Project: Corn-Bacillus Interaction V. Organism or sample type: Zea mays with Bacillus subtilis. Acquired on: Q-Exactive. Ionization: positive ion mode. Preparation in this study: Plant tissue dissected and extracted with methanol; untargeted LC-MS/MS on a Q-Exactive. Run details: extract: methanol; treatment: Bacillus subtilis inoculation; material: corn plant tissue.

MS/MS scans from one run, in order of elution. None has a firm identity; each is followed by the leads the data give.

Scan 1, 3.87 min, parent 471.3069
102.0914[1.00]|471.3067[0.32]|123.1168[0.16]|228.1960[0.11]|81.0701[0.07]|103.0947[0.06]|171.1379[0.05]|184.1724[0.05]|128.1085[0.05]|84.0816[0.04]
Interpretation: Ion formula probably C24H43N2O7+. (p = 0.80).
Peak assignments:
81.0701 C6H9+
84.0816 C5H10N+
102.0914 C5H12NO+
171.1379 C10H19O2+
228.1960 C13H26NO2+
471.3067 precursor

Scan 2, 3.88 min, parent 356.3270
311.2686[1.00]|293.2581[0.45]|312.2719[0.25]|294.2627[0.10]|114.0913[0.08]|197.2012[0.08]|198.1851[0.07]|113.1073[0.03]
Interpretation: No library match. Candidate ion formulas, none certain: C20H42N3O2+, score 0.61. Top candidate: [M+H]+ of C20H41N3O2. Assuming C20H42N3O2+: fragments: 311.2686 C18H35N2O2+, 293.2581 C18H33N2O+, 198.1851 C12H24NO+, 197.2012 C12H25N2+, 114.0913 C6H12NO+. Mass differences fit C2H7N to 311.2686.

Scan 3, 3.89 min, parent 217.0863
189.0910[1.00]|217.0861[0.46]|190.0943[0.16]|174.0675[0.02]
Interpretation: Ion formula probably C13H13O3+. (p = 0.63).
Peak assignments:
189.0910 C12H13O2+ (loss of CO)
217.0861 precursor

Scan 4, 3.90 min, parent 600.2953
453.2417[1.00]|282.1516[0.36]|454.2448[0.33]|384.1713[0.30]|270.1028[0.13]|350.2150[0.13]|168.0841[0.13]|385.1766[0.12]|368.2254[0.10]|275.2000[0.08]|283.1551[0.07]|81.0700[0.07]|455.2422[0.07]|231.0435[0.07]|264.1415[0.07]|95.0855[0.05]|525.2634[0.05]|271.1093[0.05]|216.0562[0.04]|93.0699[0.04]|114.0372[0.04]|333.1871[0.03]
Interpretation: Ion formula probably C28H46N3O9S+. Another ion of the same compound would help confirm this. (p = 0.68).
Peak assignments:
81.0700 C6H9+
95.0855 C7H11+
168.0841 C9H14NS+
264.1415 C15H22NOS+
270.1028 C18H12N3+
275.2000 C18H27O2+
282.1516 C15H24NO2S+
350.2150 C20H32NO2S+
368.2254 C20H34NO3S+
384.1713 C18H28N2O5S+•
453.2417 C23H37N2O5S+ (loss of C5H9NO4)
525.2634 C26H41N2O7S+ (loss of C2H5NO2)

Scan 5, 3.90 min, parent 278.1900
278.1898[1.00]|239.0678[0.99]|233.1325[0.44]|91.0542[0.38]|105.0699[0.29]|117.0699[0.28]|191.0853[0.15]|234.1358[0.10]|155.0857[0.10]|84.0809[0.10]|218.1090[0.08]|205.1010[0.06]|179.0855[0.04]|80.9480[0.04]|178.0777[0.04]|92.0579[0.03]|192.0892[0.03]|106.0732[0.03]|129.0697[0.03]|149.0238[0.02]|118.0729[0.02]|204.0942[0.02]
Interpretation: Ion formula C20H24N+; adduct and structure open. Likely class: Dibenzocycloheptenes. (p = 1.00).
Peak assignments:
84.0809 C5H10N+ (loss of C15H14)
91.0542 C7H7+ (loss of C13H17N)
105.0699 C8H9+ (loss of C12H15N)
117.0699 C9H9+ (loss of C11H15N)
155.0857 C12H11+ (loss of C8H13N)
191.0853 C15H11+ (loss of C5H13N)
205.1010 C16H13+ (loss of C4H11N)
233.1325 C18H17+ (loss of C2H7N)
278.1898 precursor

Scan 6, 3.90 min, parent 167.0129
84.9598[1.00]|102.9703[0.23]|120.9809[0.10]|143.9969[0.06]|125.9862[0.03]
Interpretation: Reads as inorganic or metal-containing ion. (p = 0.80)

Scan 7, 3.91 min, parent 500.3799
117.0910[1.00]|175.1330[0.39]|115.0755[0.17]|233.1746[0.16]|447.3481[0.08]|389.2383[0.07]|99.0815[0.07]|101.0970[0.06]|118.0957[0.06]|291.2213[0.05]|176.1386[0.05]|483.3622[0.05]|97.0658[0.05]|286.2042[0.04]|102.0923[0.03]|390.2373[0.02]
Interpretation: Tentatively PPG (8), CC(O)COC(C)COC(C)COC(C)COC(C)COC(C)COC(C)COC(C)CO or a related isomer (C24H50O9, [M+NH4]+). Another ion of the same compound would help confirm this. (p = 0.53).
Peak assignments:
101.0970 C6H13O+
115.0755 C6H11O2+
117.0910 C6H13O2+
175.1330 C9H19O3+
233.1746 C12H25O4+

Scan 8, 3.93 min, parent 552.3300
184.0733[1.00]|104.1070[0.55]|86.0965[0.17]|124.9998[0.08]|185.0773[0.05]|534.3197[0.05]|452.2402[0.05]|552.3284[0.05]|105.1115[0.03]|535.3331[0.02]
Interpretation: A weak lead: LPC 18:2;O2, C26H50NO9P, [M+H]+. (p = 0.91).
Peak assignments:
86.0965 C5H12N+
104.1070 C5H14NO+
124.9998 C2H6O4P+
184.0733 C5H15NO4P+
452.2402 C20H39NO8P+ (loss of C6H12O)
534.3197 C26H49NO8P+ (loss of H2O)
552.3284 precursor

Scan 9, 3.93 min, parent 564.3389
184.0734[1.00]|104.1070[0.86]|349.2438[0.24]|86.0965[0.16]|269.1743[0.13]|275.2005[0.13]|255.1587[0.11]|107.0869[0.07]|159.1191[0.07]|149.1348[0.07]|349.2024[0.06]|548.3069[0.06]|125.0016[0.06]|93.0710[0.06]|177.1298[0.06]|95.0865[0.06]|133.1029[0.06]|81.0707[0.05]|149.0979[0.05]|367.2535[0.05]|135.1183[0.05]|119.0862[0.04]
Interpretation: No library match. No confident formula. Fragments with one fitting formula: 104.1070 C5H14NO+, 86.0965 C5H12N+.

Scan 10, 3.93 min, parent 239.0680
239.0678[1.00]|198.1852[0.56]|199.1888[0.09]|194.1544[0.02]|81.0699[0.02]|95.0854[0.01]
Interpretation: Ion formula C13H12NaO3+; adduct and structure open. Another ion of the same compound would help confirm this.

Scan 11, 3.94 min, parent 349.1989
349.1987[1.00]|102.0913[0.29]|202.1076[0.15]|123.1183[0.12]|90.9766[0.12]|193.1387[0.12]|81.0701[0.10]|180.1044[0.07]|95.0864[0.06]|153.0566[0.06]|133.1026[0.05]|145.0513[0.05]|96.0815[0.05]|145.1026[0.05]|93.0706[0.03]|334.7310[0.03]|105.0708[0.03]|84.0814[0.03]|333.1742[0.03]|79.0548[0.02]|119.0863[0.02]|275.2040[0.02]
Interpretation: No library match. No confident formula. Fragments with one fitting formula: 102.0913 C5H12NO+, 96.0815 C6H10N+, 93.0706 C7H9+, 84.0814 C5H10N+, 81.0701 C6H9+, 79.0548 C6H7+.

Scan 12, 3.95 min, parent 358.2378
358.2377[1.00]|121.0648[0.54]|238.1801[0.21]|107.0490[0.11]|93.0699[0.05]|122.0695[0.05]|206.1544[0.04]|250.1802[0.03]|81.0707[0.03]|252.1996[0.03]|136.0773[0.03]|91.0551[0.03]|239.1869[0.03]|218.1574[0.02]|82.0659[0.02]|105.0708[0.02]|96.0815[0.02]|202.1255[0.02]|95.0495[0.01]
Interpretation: Ion formula probably C22H32NO3+. (p = 0.62).
Peak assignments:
81.0707 C6H9+
82.0659 C5H8N+
91.0551 C7H7+
93.0699 C7H9+
105.0708 C8H9+
107.0490 C7H7O+
121.0648 C8H9O+
206.1544 C13H20NO+ (loss of C9H12O2)
238.1801 C14H24NO2+ (loss of C8H8O)
250.1802 C15H24NO2+ (loss of C7H8O)
358.2377 precursor

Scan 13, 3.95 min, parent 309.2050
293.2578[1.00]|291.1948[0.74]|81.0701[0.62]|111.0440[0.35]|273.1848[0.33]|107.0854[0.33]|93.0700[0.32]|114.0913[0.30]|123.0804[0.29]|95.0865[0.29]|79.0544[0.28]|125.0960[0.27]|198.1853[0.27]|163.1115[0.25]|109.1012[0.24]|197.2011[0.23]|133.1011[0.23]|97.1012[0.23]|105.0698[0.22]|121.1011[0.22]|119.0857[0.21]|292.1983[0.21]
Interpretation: Ion formula probably C18H29O4+. A better scan would help confirm this. (p = 0.90).
Peak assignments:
79.0544 C6H7+
81.0701 C6H9+
93.0700 C7H9+
95.0865 C7H11+
97.1012 C7H13+
105.0698 C8H9+
107.0854 C8H11+
109.1012 C8H13+
111.0440 C6H7O2+ (loss of C12H22O2)
119.0857 C9H11+ (loss of C9H18O4)
121.1011 C9H13+ (loss of C9H16O4)
123.0804 C8H11O+ (loss of C10H18O3)
125.0960 C8H13O+ (loss of C10H16O3)
133.1011 C10H13+ (loss of C8H16O4)
163.1115 C11H15O+ (loss of C7H14O3)
273.1848 C18H25O2+ (loss of 2 H2O)
291.1948 C18H27O3+ (loss of H2O)

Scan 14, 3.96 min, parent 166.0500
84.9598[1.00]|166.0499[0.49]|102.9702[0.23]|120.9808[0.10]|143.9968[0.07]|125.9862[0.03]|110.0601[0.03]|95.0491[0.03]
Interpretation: Probably not a sample metabolite as such: calcium adduct ion, CaC2H12N3O3+. (p = 0.59)

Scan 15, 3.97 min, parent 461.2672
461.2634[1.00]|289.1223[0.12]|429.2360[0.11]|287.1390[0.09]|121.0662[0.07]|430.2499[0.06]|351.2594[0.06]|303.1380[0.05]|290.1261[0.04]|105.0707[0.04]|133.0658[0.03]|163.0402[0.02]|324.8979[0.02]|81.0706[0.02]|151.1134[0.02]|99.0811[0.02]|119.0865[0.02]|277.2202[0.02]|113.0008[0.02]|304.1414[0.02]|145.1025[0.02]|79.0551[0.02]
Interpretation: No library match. No confident formula. Fragments with one fitting formula: 99.0811 C6H11O+, 81.0706 C6H9+.

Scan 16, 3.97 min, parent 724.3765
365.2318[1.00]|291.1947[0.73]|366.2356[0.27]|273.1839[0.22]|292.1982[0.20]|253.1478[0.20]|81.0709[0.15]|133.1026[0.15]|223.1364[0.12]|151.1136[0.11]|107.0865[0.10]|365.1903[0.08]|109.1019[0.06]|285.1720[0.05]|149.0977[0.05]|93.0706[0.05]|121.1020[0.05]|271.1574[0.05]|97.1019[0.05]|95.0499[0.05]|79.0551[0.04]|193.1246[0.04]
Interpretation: Ion formula probably C33H58NO16+. Another ion of the same compound would help confirm this. (p = 0.69).
Peak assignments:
79.0551 C6H7+
93.0706 C7H9+
95.0499 C6H7O+
97.1019 C7H13+
107.0865 C8H11+
109.1019 C8H13+
121.1020 C9H13+
223.1364 C16H17N+•
273.1839 C18H25O2+
291.1947 C18H27O3+
365.1903 C27H25O+
365.2318 C21H33O5+

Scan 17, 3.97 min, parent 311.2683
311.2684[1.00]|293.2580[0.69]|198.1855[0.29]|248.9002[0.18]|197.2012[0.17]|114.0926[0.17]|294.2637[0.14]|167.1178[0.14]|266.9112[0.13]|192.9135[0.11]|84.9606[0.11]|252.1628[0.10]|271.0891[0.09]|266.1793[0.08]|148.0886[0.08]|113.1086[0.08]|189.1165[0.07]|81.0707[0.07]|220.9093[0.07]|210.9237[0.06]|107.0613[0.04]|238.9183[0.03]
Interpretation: Ion formula probably C18H35N2O2+. A better scan would help confirm this. (p = 0.86).
Candidates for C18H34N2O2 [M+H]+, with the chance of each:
1,8-diazacycloicosane-2,9-dione, O=C1CCCCCCCCCCCNC(=O)CCCCCN1, p=0.35
none of these, p=0.65
Peak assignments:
81.0707 C6H9+
107.0613 C6H7N2+
148.0886 C10H12O+•
167.1178 C9H15N2O+ (loss of C9H20O)
197.2012 C12H25N2+ (loss of C6H10O2)
198.1855 C12H24NO+ (loss of C6H11NO)
293.2580 C18H33N2O+ (loss of H2O)
311.2684 precursor

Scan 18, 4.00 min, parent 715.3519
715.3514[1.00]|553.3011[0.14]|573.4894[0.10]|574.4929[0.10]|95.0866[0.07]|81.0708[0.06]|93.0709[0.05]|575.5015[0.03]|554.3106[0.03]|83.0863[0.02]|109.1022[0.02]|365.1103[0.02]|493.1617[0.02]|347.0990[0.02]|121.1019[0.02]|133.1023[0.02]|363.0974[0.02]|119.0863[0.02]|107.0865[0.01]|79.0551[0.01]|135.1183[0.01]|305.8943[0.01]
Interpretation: Ion formula C33H56NaO15+; adduct and structure open. A better scan would help confirm this.

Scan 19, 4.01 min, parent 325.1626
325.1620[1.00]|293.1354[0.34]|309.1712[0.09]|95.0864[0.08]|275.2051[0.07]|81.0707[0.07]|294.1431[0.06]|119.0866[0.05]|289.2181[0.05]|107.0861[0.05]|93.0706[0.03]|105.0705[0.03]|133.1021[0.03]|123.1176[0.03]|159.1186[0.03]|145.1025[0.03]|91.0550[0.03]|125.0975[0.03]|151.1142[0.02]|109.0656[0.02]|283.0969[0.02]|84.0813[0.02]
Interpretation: Ion formula probably C15H26NaO6+. This spectrum alone may not be enough to confirm it. (p = 0.60).
Peak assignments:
81.0707 C6H9+
91.0550 C7H7+
93.0706 C7H9+
95.0864 C7H11+
105.0705 C8H9+
107.0861 C8H11+
109.0656 C7H9O+
133.1021 C10H13+ (loss of C5H13NaO6)
293.1354 C14H22NaO5+ (loss of CH4O)
325.1620 precursor

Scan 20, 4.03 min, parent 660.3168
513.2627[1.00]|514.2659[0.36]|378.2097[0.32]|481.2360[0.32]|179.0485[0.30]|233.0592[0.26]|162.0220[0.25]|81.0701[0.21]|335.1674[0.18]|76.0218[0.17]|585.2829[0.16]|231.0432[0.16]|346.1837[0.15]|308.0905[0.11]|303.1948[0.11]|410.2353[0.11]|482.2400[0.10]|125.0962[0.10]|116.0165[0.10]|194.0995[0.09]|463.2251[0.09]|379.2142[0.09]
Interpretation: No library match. Candidate ion formulas, none certain: C30H50N3O11S+, score 0.15. Mass differences fit C2H5NO2 to 585.2829. Fragments with one fitting formula: 125.0962 C8H13O+, 81.0701 C6H9+.

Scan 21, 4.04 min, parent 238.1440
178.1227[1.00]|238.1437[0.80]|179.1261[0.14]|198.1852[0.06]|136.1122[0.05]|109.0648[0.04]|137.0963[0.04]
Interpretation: C13H20NO3+; most likely C13H19NO3 as [M+H]+. No structure assigned. (p = 0.77).
Peak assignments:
109.0648 C7H9O+ (loss of C6H11NO2)
136.1122 C9H14N+ (loss of C4H6O3)
178.1227 C11H16NO+ (loss of C2H4O2)
238.1437 precursor

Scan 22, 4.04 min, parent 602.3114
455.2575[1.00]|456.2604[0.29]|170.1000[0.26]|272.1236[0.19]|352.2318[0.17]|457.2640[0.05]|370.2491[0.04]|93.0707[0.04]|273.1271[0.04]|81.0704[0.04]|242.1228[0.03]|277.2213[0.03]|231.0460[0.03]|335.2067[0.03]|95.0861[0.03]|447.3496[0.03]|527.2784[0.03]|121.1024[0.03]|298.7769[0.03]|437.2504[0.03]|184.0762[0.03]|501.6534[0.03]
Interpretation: Ion formula probably C28H48N3O9S+. Likely class: Carboxylic acids and derivatives. Another ion of the same compound would help confirm this. (p = 0.77).
Peak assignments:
93.0707 C7H9+
170.1000 C9H16NS+
272.1236 C11H18N3O5+
370.2491 C22H32N3O2+
455.2575 C23H39N2O5S+ (loss of C5H9NO4)
